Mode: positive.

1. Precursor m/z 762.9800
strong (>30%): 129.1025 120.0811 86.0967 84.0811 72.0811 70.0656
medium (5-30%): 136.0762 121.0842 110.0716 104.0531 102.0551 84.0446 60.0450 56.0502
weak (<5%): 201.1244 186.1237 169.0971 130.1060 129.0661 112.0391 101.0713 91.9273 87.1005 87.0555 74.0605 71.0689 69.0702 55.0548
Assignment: Small ions: 136.0762 C8H10NO+, 129.1025 C6H13N2O+, 120.0811 C8H10N+, 110.0716 C5H8N3+, 102.0551 C4H8NO2+, 86.0967 C5H12N+, 84.0811 C5H10N+, 84.0446 C4H6NO+, 72.0811 C4H10N+, 70.0656 C4H8N+, 60.0450 C2H6NO+, 56.0502 C3H6N+. Possible markers: 136.0762 (tyrosine immonium), 120.0811 (phenylalanine immonium), 110.0716 (histidine immonium). Retention 3.7 min.

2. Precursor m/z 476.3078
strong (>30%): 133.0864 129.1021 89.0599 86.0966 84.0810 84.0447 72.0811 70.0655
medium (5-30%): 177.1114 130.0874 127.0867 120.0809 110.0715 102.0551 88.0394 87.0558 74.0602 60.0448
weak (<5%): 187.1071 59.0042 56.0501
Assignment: Small ions: 133.0864 C6H13O3+, 127.0867 C6H11N2O+, 120.0809 C8H10N+, 110.0715 C5H8N3+, 102.0551 C4H8NO2+, 89.0599 C4H9O2+, 88.0394 C3H6NO2+, 87.0558 C3H7N2O+, 86.0966 C5H12N+, 84.0810 C5H10N+, 84.0447 C4H6NO+, 74.0602 C3H8NO+, 72.0811 C4H10N+, 70.0655 C4H8N+, 60.0448 C2H6NO+. Possible markers: 133.0864 (polyethylene glycol unit), 110.0715 (histidine immonium), 89.0599 (polyethylene glycol unit). Tentative formulas, best first: C21H42N5O7+ 0.10. Retention 2.8 min.

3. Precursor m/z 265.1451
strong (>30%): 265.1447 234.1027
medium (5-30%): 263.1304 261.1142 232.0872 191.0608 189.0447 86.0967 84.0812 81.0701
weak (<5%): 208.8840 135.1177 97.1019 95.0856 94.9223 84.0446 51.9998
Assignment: Likely calcium adduct ion: CaC12H26O2Na+. Estimated probability 0.68. Retention 0.9 min.

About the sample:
Organism or sample type: Mus musculus
Mass spectrometer: Q Exactive
Material: ileum
Extract: methanol-water (1:1)
Method: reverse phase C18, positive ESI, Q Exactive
Study: ABX 3D Mouse Plates 1-16
Tags: 3DMouse
